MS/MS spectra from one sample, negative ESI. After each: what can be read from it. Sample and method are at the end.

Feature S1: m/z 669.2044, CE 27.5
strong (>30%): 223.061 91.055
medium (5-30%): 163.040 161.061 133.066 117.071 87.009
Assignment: Ion formula probably C30H37O17-.
Peak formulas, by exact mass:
  87.009 C3H3O3-
  91.055 C7H7-
  117.071 C9H9-
  133.066 C9H9O-
  161.061 C10H9O2-
  163.040 C9H7O3-
  223.061 C11H11O5-

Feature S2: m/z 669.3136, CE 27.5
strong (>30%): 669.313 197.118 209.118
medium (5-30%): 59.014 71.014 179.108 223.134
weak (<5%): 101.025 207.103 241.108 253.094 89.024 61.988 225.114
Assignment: Ion C33H49O14-, likely [M-H]- of C33H50O14; structure open.
Peak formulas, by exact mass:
  59.014 C2H3O2-
  71.014 C3H3O2-
  89.024 C3H5O3-
  101.025 C4H5O3-
  179.108 C11H15O2-
  197.118 C11H17O3-
  207.103 C12H15O3-
  209.118 C12H17O3-
  223.134 C13H19O3-
  225.114 C12H17O4-
  241.108 C12H17O5-
  253.094 C9H17O8-
  669.313 C33H49O14- (precursor)

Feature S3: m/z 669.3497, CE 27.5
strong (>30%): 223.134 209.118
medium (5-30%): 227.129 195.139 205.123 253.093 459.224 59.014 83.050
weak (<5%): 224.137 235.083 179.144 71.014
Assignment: Ion formula probably C34H53O13-.
Peak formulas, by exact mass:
  59.014 C2H3O2-
  71.014 C3H3O2-
  83.050 C5H7O-
  179.144 C12H19O-
  195.139 C12H19O2-
  205.123 C13H17O2-
  209.118 C12H17O3-
  223.134 C13H19O3-
  227.129 C12H19O4-
  235.083 C9H15O7-
  253.093 C9H17O8-
  459.224 C22H35O10-

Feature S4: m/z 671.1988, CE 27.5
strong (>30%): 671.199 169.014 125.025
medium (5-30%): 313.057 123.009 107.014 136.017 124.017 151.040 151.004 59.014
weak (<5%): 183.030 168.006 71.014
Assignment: [M-H]- of C33H36O15; a weak lead is COc1cc(C2OCC3C(c4ccc(OC5OC(COC(=O)c6cc(O)c(O)c(O)c6)C(O)C(O)C5O)c(OC)c4)OCC23)ccc1O or something close to it.
Candidates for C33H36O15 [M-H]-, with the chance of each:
  COc1cc(C2OCC3C(c4ccc(OC5OC(COC(=O)c6cc(O)c(O)c(O)c6)C(O)C(O)C5O)c(OC)c4)OCC23)ccc1O: 0.38
  something else: 0.62
Peak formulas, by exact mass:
  59.014 C2H3O2-
  71.014 C3H3O2-
  124.017 C6H4O3-•
  125.025 C6H5O3-
  136.017 C7H4O3-•
  151.040 C8H7O3-
  169.014 C7H5O5-
  183.030 C8H7O5-
  313.057 C13H13O9-
  671.199 C33H35O15- (precursor)

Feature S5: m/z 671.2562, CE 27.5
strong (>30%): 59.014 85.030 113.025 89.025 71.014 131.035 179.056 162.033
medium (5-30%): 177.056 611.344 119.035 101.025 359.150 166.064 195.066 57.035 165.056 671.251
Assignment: Ion C31H43O16-, likely [M-H]- of C31H44O16; structure open.
Peak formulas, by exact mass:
  57.035 C3H5O-
  59.014 C2H3O2-
  71.014 C3H3O2-
  85.030 C4H5O2-
  89.025 C3H5O3-
  101.025 C4H5O3-
  113.025 C5H5O3-
  119.035 C4H7O4-
  131.035 C5H7O4-
  162.033 C9H6O3-•
  165.056 C9H9O3-
  166.064 C9H10O3-•
  177.056 C10H9O3-
  179.056 C6H11O6-
  195.066 C10H11O4-
  359.150 C20H23O6-
  671.251 C31H43O16- (precursor)

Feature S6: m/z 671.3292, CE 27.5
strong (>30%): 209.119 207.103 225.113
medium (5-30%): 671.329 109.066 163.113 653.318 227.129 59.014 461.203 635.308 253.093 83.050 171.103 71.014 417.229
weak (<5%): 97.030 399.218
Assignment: Ion C33H51O14-, likely [M-H]- of C33H52O14; structure open.
Peak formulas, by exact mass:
  59.014 C2H3O2-
  71.014 C3H3O2-
  83.050 C5H7O-
  97.030 C5H5O2-
  109.066 C7H9O-
  163.113 C11H15O-
  171.103 C9H15O3-
  207.103 C12H15O3-
  209.119 C12H17O3-
  225.113 C12H17O4-
  227.129 C12H19O4-
  253.093 C9H17O8-
  399.218 C24H31O5-
  417.229 C24H33O6-
  461.203 C21H33O11-
  635.308 C33H47O12-
  653.318 C33H49O13-
  671.329 C33H51O14- (precursor)

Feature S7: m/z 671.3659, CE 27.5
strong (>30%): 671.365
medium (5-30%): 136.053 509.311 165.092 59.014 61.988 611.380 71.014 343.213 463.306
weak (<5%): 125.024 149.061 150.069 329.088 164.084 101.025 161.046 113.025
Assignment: Tentative formulas, best first: C34H55O13- (score 0.69, explains 93%); C35H51N4O9- (score 0.09, explains 100%). If C34H55O13-: fragments: 509.311 C28H45O8-, 463.306 C27H43O6-, 343.213 C18H31O6-, 329.088 C14H17O9-, 165.092 C10H13O2-, 161.046 C6H9O5-, 149.061 C9H9O2-, 125.024 C6H5O3-, 113.025 C5H5O3-, 101.025 C4H5O3-, 71.014 C3H3O2-, 59.014 C2H3O2-. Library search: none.

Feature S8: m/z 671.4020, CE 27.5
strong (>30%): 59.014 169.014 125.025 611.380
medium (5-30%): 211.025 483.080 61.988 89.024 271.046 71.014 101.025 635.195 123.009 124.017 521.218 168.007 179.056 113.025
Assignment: Ion formula probably C35H59O12-.
Peak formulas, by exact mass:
  59.014 C2H3O2-
  71.014 C3H3O2-
  89.024 C3H5O3-
  101.025 C4H5O3-
  113.025 C5H5O3-
  124.017 C6H4O3-•
  125.025 C6H5O3-
  169.014 C7H5O5-
  179.056 C6H11O6-
  211.025 C9H7O6-
  271.046 C11H11O8-
  611.380 C33H55O10-

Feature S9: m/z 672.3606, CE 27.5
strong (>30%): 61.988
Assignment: Tentative formulas, best first: C33H54NO13- (score 0.76, explains 83%). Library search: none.

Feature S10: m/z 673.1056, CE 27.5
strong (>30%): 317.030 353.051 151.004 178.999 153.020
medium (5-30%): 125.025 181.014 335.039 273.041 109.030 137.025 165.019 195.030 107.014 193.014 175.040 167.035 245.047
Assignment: Ion C30H25O18-, likely [M-H]- of C30H26O18; structure open.
Peak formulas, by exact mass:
  109.030 C6H5O2-
  125.025 C6H5O3-
  137.025 C7H5O3-
  153.020 C7H5O4-
  165.019 C8H5O4-
  167.035 C8H7O4-
  175.040 C10H7O3-
  181.014 C8H5O5-
  193.014 C9H5O5-
  195.030 C9H7O5-
  245.047 C13H9O5-
  273.041 C14H9O6-
  317.030 C15H9O8-
  353.051 C15H13O10-

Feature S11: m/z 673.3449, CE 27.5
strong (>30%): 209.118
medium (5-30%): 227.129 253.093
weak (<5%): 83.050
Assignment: Probably MGDG 24:4;O4, C33H54O14, as [M-H]-.
Peak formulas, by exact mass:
  83.050 C5H7O-
  209.118 C12H17O3-
  227.129 C12H19O4-
  253.093 C9H17O8-

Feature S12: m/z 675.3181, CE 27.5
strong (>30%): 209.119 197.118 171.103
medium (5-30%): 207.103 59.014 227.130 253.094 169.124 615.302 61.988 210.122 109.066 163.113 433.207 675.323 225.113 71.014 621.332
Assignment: Small ions: 171.103 C9H15O3-, 169.124 C10H17O2-, 163.113 C11H15O-, 109.066 C7H9O-, 71.014 C3H3O2-, 59.014 C2H3O2-. Formula: undetermined. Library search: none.

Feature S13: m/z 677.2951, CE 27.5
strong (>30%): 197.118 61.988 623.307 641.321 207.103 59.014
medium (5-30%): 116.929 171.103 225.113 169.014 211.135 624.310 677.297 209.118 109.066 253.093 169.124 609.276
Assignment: Losses from the precursor: HCl to 641.321. Small ions: 171.103 C9H15O3-, 169.124 C10H17O2-, 109.066 C7H9O-, 59.014 C2H3O2-. Formula: undetermined. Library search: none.

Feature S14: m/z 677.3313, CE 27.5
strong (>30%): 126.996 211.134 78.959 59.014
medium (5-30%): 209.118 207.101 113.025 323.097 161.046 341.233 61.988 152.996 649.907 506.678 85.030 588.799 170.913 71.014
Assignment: Small ions: 113.025 C5H5O3-, 85.030 C4H5O2-, 71.014 C3H3O2-, 59.014 C2H3O2-. Possible markers: 113.025 (hexuronic acid or hexose fragment). Formula: undetermined. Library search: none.

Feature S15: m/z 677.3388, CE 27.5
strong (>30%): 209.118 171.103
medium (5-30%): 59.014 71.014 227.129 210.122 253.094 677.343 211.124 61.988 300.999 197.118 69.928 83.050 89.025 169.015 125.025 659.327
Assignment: Ion C32H53O15-, likely [M-H]- of C32H54O15; structure open.
Peak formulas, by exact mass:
  59.014 C2H3O2-
  71.014 C3H3O2-
  83.050 C5H7O-
  89.025 C3H5O3-
  125.025 C6H5O3-
  169.015 C7H5O5-
  171.103 C9H15O3-
  197.118 C11H17O3-
  209.118 C12H17O3-
  227.129 C12H19O4-
  253.094 C9H17O8-
  659.327 C32H51O14-
  677.343 C32H53O15- (precursor)

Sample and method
Source given for the study: Stachyurus yunnanensis
Acquired on: Q Exactive
Title: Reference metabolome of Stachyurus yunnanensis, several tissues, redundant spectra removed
